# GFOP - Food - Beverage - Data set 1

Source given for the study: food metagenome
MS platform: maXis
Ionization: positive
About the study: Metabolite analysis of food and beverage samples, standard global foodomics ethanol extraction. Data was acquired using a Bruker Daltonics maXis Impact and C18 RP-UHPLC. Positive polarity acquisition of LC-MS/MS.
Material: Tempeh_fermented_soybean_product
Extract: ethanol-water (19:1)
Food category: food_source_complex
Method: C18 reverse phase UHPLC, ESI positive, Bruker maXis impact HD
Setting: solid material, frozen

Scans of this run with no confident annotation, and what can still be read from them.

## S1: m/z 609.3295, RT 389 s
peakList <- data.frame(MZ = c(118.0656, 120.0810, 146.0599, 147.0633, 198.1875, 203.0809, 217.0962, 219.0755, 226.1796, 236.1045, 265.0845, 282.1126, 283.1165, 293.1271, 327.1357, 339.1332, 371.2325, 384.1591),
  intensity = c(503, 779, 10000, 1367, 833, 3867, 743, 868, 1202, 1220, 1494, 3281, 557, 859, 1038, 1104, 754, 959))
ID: Small ions: 120.0810 C8H10N+, 118.0656 C8H8N+.

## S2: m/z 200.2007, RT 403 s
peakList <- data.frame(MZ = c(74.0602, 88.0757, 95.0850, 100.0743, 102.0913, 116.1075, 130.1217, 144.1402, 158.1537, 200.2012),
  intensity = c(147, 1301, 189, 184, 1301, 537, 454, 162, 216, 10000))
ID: [M+H]+ of C12H25NO; a weak lead is Dodecanamide, CCCCCCCCCCCC(N)=O or something close to it.
Possible structures for C12H25NO [M+H]+ (probability): Dodecanamide, CCCCCCCCCCCC(N)=O (56%); none of these (44%)
Peak assignments: m/z 74.0602 C3H8NO+ (C9H18 lost); m/z 88.0757 C4H10NO+ (C8H16 lost); m/z 95.0850 C7H11+ (C5H15NO lost); m/z 100.0743 C5H10NO+ (C7H16 lost); m/z 102.0913 C5H12NO+ (C7H14 lost); m/z 116.1075 C6H14NO+ (C6H12 lost); m/z 130.1217 C7H16NO+ (C5H10 lost); m/z 158.1537 C9H20NO+ (C3H6 lost); m/z 200.2012 precursor

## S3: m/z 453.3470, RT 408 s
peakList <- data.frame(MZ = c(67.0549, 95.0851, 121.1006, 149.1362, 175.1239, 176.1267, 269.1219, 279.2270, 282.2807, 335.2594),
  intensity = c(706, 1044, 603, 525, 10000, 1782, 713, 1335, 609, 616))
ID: Ion formula probably C29H45N2O2+.
Peak assignments: m/z 67.0549 C5H7+; m/z 95.0851 C7H11+; m/z 121.1006 C9H13+; m/z 175.1239 C11H15N2+; m/z 282.2807 C18H36NO+ (C11H9NO lost)
